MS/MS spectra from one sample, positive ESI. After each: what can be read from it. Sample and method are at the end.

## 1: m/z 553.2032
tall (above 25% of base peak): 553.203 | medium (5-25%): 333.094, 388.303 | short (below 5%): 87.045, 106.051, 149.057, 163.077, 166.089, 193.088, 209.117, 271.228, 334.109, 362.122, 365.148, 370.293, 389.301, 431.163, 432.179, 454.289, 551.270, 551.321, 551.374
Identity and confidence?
Ion formula probably C28H34NaO10+. A better scan would help confirm this. Elutes at 6.0 min.

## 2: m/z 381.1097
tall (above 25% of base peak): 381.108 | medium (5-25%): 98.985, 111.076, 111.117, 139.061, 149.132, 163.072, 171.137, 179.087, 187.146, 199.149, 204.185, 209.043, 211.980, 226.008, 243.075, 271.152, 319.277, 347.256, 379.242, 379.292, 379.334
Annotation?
Ion formula probably C20H22KO5+. This ion alone may not settle the call. Elutes at 6.0 min.

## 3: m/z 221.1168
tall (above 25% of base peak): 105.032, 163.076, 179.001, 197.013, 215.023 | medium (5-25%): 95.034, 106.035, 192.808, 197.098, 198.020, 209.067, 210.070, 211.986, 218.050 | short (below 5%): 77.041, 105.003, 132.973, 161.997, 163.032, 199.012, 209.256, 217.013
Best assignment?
Ion formula probably C13H17O3+. A better scan would help confirm this. Elutes at 6.0 min.

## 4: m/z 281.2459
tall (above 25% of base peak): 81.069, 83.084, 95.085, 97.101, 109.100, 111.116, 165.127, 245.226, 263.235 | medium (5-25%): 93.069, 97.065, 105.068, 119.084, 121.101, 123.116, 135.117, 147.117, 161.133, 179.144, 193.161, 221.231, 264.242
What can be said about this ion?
Likely formula C18H32O2 ([M+H]+, ion C18H33O2+). Class: Fatty Acyls. (p = 0.82). Elutes at 6.0 min.
Peak assignments: 263.235 = C18H31O+ (loss of H2O) | 165.127 = C11H17O+ (loss of C7H16O) | 147.117 = C11H15+ (loss of C7H18O2) | 135.117 = C10H15+ (loss of C8H18O2) | 123.116 = C9H15+ (loss of C9H18O2) | 121.101 = C9H13+ (loss of C9H20O2) | 119.084 = C9H11+ (loss of C9H22O2) | 111.116 = C8H15+ (loss of C10H18O2) | 105.068 = C8H9+ (loss of C10H24O2) | 97.101 = C7H13+ (loss of C11H20O2) | 97.065 = C6H9O+ (loss of C12H24O) | 95.085 = C7H11+ (loss of C11H22O2) | 93.069 = C7H9+ (loss of C11H24O2) | 83.084 = C6H11+ (loss of C12H22O2) | 81.069 = C6H9+

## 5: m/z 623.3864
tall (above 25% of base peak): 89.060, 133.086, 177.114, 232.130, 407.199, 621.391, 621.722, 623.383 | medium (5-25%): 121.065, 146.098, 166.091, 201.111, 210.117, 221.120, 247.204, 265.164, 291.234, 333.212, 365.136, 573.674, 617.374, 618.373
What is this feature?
Low-mass fragments fit 133.086 C6H13O3+, 121.065 C8H9O+, 89.060 C4H9O2+. Commonly read as 133.086 (polyethylene glycol unit), 89.060 (polyethylene glycol unit), though other structures fit. Elutes at 6.1 min.

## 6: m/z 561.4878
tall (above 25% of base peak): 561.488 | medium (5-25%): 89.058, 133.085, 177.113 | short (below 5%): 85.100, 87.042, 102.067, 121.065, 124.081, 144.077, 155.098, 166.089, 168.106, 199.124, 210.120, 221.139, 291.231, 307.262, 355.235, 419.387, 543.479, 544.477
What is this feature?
Composition C36H65O4+; not identified further. A better scan would help confirm this. Elutes at 6.1 min.

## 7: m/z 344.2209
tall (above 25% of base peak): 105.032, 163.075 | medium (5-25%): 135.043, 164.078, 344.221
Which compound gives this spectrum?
Ion formula probably C21H30NO3+. A better scan would help confirm this. (p = 0.69). Elutes at 6.1 min.
Peak assignments: 344.221 = C21H30NO3+ (precursor) | 163.075 = C10H11O2+ (loss of C11H19NO) | 135.043 = C8H7O2+ | 105.032 = C7H5O+

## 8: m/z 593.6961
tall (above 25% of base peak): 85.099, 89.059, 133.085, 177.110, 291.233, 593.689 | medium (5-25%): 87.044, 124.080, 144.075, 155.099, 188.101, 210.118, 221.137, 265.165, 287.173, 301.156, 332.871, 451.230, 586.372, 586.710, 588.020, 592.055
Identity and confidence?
Low-mass fragments fit 89.059 C4H9O2+, 87.044 C4H7O2+. Commonly read as 89.059 (polyethylene glycol unit), though other structures fit. Elutes at 6.1 min.

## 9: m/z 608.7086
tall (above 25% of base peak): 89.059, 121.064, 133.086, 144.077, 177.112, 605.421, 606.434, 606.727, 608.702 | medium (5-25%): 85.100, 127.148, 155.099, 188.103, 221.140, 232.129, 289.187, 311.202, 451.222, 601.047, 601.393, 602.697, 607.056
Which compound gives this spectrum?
Low-mass fragments fit 133.086 C6H13O3+, 127.148 C9H19+, 89.059 C4H9O2+. Commonly read as 133.086 (polyethylene glycol unit), 89.059 (polyethylene glycol unit), though other structures fit. Elutes at 6.1 min.

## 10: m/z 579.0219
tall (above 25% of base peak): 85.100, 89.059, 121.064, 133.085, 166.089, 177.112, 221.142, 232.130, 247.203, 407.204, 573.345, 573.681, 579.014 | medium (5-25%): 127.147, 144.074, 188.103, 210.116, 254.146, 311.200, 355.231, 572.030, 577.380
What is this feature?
Low-mass fragments fit 121.064 C8H9O+, 89.059 C4H9O2+, 85.100 C6H13+. Commonly read as 89.059 (polyethylene glycol unit), though other structures fit. Elutes at 6.1 min.

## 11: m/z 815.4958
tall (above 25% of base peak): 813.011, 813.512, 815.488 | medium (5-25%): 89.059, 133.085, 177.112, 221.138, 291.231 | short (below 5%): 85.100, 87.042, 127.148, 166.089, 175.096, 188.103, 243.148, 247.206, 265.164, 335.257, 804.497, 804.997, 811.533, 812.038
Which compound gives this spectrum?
Low-mass fragments fit 133.085 C6H13O3+, 89.059 C4H9O2+. Commonly read as 133.085 (polyethylene glycol unit), 89.059 (polyethylene glycol unit), though other structures fit. Elutes at 6.1 min.

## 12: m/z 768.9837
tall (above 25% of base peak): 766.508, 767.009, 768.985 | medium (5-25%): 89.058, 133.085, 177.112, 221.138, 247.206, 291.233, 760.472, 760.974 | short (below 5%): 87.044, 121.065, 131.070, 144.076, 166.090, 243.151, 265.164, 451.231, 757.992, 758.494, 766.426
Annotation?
Low-mass fragments fit 144.076 C5H10N3O2+, 133.085 C6H13O3+, 121.065 C8H9O+, 87.044 C4H7O2+. Commonly read as 133.085 (polyethylene glycol unit), though other structures fit. Elutes at 6.1 min.

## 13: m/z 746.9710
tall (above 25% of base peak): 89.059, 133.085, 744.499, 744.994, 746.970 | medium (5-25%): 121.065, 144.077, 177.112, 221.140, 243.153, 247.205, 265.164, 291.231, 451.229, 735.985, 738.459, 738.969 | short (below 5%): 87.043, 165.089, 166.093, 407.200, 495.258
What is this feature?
Low-mass fragments fit 133.085 C6H13O3+, 121.065 C8H9O+. Commonly read as 133.085 (polyethylene glycol unit), though other structures fit. Elutes at 6.1 min.

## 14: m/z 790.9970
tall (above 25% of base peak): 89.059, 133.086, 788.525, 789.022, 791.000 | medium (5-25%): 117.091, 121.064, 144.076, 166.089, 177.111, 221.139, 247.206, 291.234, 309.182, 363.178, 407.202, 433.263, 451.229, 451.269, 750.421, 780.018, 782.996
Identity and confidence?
Low-mass fragments fit 144.076 C5H10N3O2+, 121.064 C8H9O+, 89.059 C4H9O2+. Commonly read as 89.059 (polyethylene glycol unit), though other structures fit. Elutes at 6.1 min.

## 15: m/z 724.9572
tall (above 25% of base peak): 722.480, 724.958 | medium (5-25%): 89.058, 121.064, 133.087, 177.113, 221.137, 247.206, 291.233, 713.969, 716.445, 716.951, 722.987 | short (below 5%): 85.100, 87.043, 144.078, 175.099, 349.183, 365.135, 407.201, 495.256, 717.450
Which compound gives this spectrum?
Low-mass fragments fit 121.064 C8H9O+. Elutes at 6.1 min.

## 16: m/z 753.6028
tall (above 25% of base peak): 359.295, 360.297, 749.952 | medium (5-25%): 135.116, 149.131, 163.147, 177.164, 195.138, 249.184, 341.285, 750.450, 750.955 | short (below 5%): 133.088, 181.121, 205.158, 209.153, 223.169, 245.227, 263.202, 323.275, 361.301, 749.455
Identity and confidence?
Composition C48H81O6+; not identified further. A better scan would help confirm this. Elutes at 6.1 min.

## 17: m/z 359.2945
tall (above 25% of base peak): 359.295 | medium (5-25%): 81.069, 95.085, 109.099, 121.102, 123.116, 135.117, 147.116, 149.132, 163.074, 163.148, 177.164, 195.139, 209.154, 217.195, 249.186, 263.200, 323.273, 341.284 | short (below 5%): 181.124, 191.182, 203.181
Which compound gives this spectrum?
[M+H-H2O]+ of C24H40O3; best candidate, uncertain: Lithocholic acid, CC(CCC(=O)O)C1CCC2C3CCC4CC(O)CCC4(C)C3CCC12C. Class: Steroids and steroid derivatives. (p = 0.53). Elutes at 6.2 min.
Peak assignments: 359.295 = C24H39O2+ (precursor) | 263.200 = C17H27O2+ (loss of C7H12) | 177.164 = C13H21+ (loss of C11H18O2) | 163.148 = C12H19+ (loss of C12H20O2) | 163.074 = C10H11O2+ (loss of C14H28) | 149.132 = C11H17+ | 147.116 = C11H15+ | 135.117 = C10H15+ | 123.116 = C9H15+ | 95.085 = C7H11+ | 81.069 = C6H9+
Ranked candidates for C24H40O3 [M+H-H2O]+: Lithocholic acid, CC(CCC(=O)O)C1CCC2C3CCC4CC(O)CCC4(C)C3CCC12C 53% | CC(CCC(=O)O)C1CCC2C3CCC4(O)CCCCC4(C)C3CCC12C 4% | CC(CCC(=O)O)C1CCC2C3CCC4CCCC(O)C4(C)C3CCC12C 4% | none of these 39%

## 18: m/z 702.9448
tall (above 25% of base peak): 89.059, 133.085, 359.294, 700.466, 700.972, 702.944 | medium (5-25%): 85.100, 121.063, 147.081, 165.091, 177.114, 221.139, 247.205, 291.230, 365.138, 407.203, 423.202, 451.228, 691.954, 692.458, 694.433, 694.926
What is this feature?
Low-mass fragments fit 165.091 C10H13O2+, 133.085 C6H13O3+, 89.059 C4H9O2+. Commonly read as 133.085 (polyethylene glycol unit), 89.059 (polyethylene glycol unit), though other structures fit. Elutes at 6.2 min.

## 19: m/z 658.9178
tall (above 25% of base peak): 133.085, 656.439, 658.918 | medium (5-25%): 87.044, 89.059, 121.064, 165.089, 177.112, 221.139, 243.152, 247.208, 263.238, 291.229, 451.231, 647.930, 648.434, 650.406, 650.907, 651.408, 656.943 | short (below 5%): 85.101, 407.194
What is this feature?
Low-mass fragments fit 133.085 C6H13O3+, 121.064 C8H9O+, 89.059 C4H9O2+, 87.044 C4H7O2+, 85.101 C6H13+. Commonly read as 133.085 (polyethylene glycol unit), 89.059 (polyethylene glycol unit), though other structures fit. Elutes at 6.2 min.

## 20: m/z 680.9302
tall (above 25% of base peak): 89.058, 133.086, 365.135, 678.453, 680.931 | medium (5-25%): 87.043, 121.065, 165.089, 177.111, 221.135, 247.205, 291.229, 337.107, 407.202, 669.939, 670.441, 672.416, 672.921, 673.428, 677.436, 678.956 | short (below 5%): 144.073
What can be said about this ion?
Low-mass fragments fit 133.086 C6H13O3+, 121.065 C8H9O+, 87.043 C4H7O2+. Commonly read as 133.086 (polyethylene glycol unit), though other structures fit. Elutes at 6.2 min.

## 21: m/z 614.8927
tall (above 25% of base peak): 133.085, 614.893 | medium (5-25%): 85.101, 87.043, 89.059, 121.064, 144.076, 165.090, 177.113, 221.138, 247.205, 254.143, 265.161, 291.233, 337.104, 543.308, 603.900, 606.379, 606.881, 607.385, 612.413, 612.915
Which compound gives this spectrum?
Low-mass fragments fit 144.076 C5H10N3O2+, 133.085 C6H13O3+, 87.043 C4H7O2+, 85.101 C6H13+. Commonly read as 133.085 (polyethylene glycol unit), though other structures fit. Elutes at 6.2 min.

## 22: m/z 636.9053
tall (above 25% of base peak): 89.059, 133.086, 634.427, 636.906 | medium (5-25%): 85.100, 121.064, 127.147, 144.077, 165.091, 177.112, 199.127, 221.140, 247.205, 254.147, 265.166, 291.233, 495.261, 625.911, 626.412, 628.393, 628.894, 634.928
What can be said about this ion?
Low-mass fragments fit 133.086 C6H13O3+, 127.147 C9H19+, 121.064 C8H9O+, 89.059 C4H9O2+. Commonly read as 133.086 (polyethylene glycol unit), 89.059 (polyethylene glycol unit), though other structures fit. Elutes at 6.2 min.

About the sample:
Organism: Homo sapiens
MS platform: maXis
Material: feces
Project: Danone fermentation study
